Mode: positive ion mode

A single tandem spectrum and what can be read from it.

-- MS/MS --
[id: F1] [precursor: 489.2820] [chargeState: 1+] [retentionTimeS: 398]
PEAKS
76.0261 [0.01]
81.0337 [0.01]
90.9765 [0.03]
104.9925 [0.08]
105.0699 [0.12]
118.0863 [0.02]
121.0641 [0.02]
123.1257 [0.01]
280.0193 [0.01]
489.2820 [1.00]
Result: Likely formula C26H42O7 ([M+Na]+, ion C26H42NaO7+). This ion alone may not settle the call. (p = 0.89)
